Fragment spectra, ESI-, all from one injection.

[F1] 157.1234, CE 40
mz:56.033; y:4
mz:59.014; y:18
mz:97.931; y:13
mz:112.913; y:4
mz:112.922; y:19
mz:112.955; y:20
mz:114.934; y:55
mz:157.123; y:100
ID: Likely formula C9H18O2 ([M-H]-, ion C9H17O2-). The spectrum may be mixed. tR 41 s.

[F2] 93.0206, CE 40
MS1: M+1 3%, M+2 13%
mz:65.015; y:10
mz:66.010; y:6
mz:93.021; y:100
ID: Likely formula C3H2N4 ([M-H]-, ion C3HN4-). tR 40 s.

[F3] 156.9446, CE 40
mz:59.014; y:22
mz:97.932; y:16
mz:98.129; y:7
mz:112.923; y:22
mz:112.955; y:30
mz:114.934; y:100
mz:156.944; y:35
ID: Reads as nickel adduct ion (NiC5H2NNa-). (p = 0.86) The spectrum may be mixed. tR 39 s.

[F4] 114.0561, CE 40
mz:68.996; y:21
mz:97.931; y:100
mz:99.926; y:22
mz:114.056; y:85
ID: Tentative composition C5H8NO2-. Much of the strong signal is not assigned to this ion. tR 41 s.

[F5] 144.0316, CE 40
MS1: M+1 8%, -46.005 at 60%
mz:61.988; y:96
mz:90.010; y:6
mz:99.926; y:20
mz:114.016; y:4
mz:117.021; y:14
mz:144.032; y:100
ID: Tentative composition C6H2N5-. tR 41 s.

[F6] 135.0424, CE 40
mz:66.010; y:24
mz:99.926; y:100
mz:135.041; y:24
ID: Ion formula C4H3N6-; adduct and structure open. A better scan would help confirm this. The spectrum may be mixed. tR 43 s.

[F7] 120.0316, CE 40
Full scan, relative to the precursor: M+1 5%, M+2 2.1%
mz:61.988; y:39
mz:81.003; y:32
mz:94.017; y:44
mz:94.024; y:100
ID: Tentative composition C4H2N5-. Much of the strong signal is not assigned to this ion. tR 43 s.

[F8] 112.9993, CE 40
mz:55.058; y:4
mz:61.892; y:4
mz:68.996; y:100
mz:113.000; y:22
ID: Likely formula C3H2N2O3 ([M-H]-, ion C3HN2O3-). Much of the strong signal is not assigned to this ion. The spectrum may be mixed. tR 43 s.

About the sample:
Mass spectrometer: Thermo Orbitrap Exploris 120
Run type: pooled QC
Run details: chromatography: HILIC; Atlantis Premier BEH Z-HILIC Column (2.1 × 100 mm, 1.7 μm); material: Colon
Dataset: Metabolic Flux Analysis of Glycolysis and the Pentose Phosphate Pathway Using U-¹³C-Glucose Stable Isotope Tracing in WT type and TIGAR-knockout HIEC-6 cells
